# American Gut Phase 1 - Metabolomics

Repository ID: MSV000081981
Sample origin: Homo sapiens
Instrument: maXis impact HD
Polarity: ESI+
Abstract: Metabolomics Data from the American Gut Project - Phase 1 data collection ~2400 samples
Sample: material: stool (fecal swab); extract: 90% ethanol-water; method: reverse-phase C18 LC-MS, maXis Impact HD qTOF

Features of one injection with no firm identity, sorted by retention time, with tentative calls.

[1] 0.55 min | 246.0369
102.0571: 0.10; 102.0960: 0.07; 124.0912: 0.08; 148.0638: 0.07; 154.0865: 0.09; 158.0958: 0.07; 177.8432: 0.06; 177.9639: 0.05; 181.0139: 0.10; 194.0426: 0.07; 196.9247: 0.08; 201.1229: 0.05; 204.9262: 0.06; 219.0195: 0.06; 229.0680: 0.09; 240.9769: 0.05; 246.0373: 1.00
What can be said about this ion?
Ion formula probably C10H9NNaO5+. Another ion of the same compound would help confirm this.

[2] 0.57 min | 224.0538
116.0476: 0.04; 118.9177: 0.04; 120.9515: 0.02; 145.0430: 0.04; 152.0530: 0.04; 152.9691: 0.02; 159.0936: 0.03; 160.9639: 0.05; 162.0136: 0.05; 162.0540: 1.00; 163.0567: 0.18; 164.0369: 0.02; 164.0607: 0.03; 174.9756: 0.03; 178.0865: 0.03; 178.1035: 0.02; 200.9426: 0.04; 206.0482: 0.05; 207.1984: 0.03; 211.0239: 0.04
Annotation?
Likely formula C10H9NO5 ([M+H]+, ion C10H10NO5+). A better scan would help confirm this. (p = 0.82).
Candidates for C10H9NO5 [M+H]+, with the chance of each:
2,3-dihydro-3,5-dihydroxy-2-oxo-3-indoleacetic acid, O=C(O)CC1(O)C(=O)Nc2ccc(O)cc21 0.29
3-(2-carboxyethanimidoyl)-2-hydroxybenzoic acid, N=C(CC(=O)O)c1cccc(C(=O)O)c1O 0.03
none of these 0.68

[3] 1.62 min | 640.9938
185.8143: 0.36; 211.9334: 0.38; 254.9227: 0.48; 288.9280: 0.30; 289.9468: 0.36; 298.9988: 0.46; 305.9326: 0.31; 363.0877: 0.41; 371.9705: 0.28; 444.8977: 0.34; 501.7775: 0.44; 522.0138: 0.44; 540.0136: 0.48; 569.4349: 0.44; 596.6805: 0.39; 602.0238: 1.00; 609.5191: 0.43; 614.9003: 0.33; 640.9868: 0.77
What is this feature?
Likely inorganic or metal-containing ion. (p = 0.65)

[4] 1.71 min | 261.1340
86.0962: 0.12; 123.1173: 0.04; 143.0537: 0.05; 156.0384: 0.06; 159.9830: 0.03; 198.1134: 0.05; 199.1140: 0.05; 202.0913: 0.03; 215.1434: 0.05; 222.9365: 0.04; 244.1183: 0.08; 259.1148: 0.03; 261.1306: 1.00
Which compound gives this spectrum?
Small ions: 123.1173 C9H15+, 86.0962 C5H12N+. Often a marker: 86.0962 (leucine or isoleucine immonium); isomers are possible. No formula scored well. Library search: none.

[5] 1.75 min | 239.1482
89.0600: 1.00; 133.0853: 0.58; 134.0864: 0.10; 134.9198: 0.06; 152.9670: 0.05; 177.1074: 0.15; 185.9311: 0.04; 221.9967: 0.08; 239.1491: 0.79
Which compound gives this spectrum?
[M+H]+ of C10H22O6, probably pentaethylene glycol, OCCOCCOCCOCCOCCO. Likely class: Organooxygen compounds. (p = 0.74).
Candidates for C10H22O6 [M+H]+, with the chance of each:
pentaethylene glycol, OCCOCCOCCOCCOCCO 0.74
none of these 0.26

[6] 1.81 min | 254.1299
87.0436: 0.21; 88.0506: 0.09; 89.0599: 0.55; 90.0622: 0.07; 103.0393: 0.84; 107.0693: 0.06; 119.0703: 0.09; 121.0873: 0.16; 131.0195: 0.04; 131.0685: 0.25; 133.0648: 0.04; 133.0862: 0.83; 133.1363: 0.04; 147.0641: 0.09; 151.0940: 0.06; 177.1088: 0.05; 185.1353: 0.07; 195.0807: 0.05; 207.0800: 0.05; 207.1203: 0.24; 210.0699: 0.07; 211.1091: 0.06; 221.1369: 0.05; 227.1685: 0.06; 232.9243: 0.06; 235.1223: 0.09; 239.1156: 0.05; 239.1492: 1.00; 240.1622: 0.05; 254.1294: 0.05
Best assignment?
No formula scored well. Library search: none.

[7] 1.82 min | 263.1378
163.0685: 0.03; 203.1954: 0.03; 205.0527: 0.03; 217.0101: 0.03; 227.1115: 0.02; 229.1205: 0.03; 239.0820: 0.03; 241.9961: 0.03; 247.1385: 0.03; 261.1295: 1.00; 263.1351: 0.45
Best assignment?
Ion formula probably C12H20N2NaO3+. Another ion of the same compound would help confirm this.

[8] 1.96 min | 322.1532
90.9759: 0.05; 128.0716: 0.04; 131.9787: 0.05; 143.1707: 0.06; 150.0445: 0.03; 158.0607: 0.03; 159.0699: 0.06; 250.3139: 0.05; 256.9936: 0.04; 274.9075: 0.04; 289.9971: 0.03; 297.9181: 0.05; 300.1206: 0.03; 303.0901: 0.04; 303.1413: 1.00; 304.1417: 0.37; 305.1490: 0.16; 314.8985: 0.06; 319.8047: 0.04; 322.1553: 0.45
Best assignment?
Ion formula probably C19H20N3O2+. A better scan would help confirm this.

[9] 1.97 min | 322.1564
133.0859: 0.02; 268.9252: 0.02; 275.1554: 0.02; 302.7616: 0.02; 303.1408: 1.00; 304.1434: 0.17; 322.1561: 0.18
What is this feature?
Ion formula probably C19H20N3O2+. A better scan would help confirm this.

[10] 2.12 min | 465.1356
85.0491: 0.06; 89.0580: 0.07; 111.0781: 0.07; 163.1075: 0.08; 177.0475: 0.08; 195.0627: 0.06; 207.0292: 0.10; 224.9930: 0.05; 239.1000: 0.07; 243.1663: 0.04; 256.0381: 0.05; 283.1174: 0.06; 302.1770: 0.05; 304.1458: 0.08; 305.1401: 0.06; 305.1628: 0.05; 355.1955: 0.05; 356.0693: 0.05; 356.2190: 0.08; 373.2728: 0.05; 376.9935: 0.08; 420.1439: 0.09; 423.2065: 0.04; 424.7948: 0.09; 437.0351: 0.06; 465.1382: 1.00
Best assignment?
Ion formula probably C20H26NaO11+. A better scan would help confirm this.

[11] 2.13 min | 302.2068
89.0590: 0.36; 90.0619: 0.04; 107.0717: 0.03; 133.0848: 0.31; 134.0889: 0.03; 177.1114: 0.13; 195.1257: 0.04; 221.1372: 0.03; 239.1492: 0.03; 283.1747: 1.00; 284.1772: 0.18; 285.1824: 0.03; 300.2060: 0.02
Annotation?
Reads as magnesium adduct ion (MgC16H31O2Na+). (p = 0.53)

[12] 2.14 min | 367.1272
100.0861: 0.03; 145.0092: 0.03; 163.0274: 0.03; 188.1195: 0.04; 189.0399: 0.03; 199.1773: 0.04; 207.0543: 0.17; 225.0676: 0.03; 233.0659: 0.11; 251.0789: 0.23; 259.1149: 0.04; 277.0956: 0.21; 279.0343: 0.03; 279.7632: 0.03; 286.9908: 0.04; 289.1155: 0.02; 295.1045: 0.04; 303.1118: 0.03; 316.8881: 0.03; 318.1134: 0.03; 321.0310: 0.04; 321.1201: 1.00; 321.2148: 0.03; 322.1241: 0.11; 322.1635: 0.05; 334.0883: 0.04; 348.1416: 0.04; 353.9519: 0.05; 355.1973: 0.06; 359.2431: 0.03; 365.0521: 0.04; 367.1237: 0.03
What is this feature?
Losses from the precursor: CH2O2 to 321.1201. Likely formula C18H17F3N2O3 ([M+H]+, ion C18H18F3N2O3+). A better scan would help confirm this. (p = 0.80).
Candidates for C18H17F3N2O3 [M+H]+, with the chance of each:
Ridogrel, O=C(O)CCCCON=C(c1cccnc1)c1cccc(C(F)(F)F)c1 0.25
none of these 0.75

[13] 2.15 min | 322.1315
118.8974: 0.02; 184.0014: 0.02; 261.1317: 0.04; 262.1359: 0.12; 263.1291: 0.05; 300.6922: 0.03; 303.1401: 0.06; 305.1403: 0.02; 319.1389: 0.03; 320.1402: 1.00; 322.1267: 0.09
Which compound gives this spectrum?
Ion formula probably C17H16N5O2+. A better scan would help confirm this. Some main peaks are unassigned, so the spectrum may be mixed.

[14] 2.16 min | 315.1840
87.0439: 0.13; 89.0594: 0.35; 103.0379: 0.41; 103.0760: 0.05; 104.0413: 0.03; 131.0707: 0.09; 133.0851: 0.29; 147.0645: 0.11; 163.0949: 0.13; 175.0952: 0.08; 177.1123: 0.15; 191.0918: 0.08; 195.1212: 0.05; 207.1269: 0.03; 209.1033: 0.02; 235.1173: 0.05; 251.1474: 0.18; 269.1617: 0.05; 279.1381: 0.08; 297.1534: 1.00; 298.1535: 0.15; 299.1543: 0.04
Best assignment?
Reads as magnesium adduct ion (MgC15H31O3S+). (p = 0.50)

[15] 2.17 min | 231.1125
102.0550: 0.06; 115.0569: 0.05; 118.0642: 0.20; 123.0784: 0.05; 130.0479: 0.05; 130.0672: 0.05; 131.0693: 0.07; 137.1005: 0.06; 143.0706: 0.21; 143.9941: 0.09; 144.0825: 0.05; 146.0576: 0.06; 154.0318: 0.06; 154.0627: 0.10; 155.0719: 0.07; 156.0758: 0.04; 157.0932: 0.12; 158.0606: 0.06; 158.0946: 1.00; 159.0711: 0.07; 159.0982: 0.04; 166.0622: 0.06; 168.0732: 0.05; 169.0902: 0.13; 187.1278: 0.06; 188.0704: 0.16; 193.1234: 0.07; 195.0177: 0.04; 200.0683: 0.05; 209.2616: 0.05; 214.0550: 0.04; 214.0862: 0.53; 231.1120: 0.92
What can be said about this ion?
Losses from the precursor: NH3 to 214.0862. Likely formula C13H14N2O2 ([M+H]+, ion C13H15N2O2+).

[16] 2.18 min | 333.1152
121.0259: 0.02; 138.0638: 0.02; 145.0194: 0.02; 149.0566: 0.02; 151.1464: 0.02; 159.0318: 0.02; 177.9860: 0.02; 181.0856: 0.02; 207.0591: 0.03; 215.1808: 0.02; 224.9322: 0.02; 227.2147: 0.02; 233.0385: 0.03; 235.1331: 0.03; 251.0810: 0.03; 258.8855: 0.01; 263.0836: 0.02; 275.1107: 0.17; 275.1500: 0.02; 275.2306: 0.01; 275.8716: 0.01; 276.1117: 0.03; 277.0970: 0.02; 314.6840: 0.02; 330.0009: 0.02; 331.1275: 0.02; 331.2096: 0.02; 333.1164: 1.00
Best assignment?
Ion formula probably C12H22NaO9+. A better scan would help confirm this.
